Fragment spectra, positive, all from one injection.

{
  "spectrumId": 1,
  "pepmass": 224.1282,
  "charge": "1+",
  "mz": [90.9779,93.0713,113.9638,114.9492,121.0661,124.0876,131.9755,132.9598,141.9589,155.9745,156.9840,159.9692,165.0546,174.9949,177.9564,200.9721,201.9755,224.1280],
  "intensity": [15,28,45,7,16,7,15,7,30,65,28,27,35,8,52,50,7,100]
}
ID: Tentative composition C12H18NO3+. This spectrum alone may not be enough to confirm it. Some main peaks are unassigned, so the spectrum may be mixed. Elutes at 165 s.

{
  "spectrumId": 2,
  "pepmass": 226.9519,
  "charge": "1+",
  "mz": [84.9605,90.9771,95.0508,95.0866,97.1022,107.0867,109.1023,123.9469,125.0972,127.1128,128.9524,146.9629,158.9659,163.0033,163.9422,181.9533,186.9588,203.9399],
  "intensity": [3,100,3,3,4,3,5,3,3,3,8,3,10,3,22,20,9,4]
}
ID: Reads as inorganic or metal-containing ion. Elutes at 170 s.

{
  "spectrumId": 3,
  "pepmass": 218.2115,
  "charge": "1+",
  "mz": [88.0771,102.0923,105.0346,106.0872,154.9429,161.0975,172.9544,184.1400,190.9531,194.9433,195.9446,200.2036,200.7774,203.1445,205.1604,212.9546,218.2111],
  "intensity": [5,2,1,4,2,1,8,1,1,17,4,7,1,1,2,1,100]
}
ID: The ion is C12H28NO2+. Elutes at 174 s.

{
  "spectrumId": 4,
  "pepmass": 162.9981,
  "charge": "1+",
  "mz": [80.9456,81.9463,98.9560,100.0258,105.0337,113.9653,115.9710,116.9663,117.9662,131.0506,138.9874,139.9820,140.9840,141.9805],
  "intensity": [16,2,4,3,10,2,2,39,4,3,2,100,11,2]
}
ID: Reads as inorganic or metal-containing ion. Elutes at 180 s.

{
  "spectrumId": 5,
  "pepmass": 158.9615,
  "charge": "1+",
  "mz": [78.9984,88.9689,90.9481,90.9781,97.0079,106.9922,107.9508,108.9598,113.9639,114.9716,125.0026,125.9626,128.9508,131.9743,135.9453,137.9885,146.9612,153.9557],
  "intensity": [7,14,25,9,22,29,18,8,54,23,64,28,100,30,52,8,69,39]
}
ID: Reads as inorganic or metal-containing ion. Elutes at 181 s.

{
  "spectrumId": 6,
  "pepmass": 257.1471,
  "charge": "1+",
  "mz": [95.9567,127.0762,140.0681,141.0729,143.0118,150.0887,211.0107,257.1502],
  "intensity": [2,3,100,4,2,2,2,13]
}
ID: Tentative composition C10H22N2NaO4+. Elutes at 181 s.
Annotated peaks: 140.0681 C5H11NNaO2+; 257.1502 precursor

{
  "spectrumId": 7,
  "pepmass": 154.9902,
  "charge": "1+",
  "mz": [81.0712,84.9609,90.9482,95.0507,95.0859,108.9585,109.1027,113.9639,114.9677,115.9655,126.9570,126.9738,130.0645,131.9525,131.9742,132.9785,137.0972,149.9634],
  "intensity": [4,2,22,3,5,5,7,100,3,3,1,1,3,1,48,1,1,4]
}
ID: Reads as iron adduct ion (FeC4H7N2O+). Elutes at 186 s.

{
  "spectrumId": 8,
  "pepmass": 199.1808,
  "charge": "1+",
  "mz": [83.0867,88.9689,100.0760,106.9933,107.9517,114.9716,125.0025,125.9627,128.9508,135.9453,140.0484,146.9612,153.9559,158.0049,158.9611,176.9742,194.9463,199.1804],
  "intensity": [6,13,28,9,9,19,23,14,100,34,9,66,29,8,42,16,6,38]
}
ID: Tentative composition C11H23N2O+. This spectrum alone may not be enough to confirm it. Some main peaks are unassigned, so the spectrum may be mixed. Elutes at 193 s.

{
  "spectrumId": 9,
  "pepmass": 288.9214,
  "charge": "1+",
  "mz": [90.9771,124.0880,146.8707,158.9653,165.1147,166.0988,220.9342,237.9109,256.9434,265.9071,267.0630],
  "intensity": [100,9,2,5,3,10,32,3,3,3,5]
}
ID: Reads as inorganic or metal-containing ion. Elutes at 197 s.

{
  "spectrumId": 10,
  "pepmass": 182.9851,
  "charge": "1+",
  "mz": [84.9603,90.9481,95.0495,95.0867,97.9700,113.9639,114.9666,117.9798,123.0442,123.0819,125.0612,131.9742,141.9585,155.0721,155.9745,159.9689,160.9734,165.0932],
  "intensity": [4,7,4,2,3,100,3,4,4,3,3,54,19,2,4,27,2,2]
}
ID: Reads as inorganic or metal-containing ion. Elutes at 201 s.

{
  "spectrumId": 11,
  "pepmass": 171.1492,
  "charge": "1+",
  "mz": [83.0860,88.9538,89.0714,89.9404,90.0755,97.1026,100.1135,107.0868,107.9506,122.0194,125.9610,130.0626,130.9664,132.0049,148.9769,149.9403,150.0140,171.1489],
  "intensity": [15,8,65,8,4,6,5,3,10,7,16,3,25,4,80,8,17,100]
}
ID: Tentative composition C9H19N2O+. This spectrum alone may not be enough to confirm it. Elutes at 201 s.

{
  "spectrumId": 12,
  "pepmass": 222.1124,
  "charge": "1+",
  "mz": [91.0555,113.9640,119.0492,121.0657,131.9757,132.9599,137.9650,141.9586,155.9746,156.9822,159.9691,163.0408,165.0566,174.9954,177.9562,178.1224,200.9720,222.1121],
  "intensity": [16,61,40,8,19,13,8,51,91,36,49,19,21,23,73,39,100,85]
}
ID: The ion is C12H16NO3+. This scan alone may not settle the call. Some main peaks are unassigned, so the spectrum may be mixed. Elutes at 201 s.

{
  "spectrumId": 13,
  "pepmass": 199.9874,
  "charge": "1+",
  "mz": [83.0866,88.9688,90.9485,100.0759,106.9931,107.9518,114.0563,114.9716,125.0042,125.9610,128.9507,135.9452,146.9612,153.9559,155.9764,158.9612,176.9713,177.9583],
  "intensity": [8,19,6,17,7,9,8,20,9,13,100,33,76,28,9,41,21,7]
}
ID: Reads as inorganic or metal-containing ion. Elutes at 203 s.

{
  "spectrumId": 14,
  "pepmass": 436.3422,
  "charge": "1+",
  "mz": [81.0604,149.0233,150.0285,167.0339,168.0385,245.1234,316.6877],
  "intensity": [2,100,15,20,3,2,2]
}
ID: C26H46NO4+; most likely C26H42O4 as [M+NH4]+. No structure assigned. Class: Benzene and substituted derivatives. Elutes at 209 s.
Annotated peaks: 149.0233 C8H5O3+; 167.0339 C8H7O4+
Ranked candidates for C26H42O4 [M+NH4]+: Dinonyl phthalate, CCCCCCCCCOC(=O)c1ccccc1C(=O)OCCCCCCCCC (10%); dinonan-2-yl benzene-1,3-dicarboxylate, CCCCCCCC(C)OC(=O)c1cccc(C(=O)OC(C)CCCCCCC)c1 (3%); Di(2,6-dimethyl-4-heptyl) phthalate, CC(C)CC(CC(C)C)OC(=O)c1ccccc1C(=O)OC(CC(C)C)CC(C)C (3%); none of these (84%)

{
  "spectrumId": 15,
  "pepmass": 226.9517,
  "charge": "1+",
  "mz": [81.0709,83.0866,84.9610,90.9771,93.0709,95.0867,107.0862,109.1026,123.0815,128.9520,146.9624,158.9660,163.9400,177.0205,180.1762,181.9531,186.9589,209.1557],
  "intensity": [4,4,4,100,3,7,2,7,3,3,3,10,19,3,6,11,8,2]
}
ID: Reads as inorganic or metal-containing ion. Elutes at 214 s.

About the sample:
MS platform: Q Exactive
Sample metadata: run type: blank
Data set: MS Human Habitat Group 4
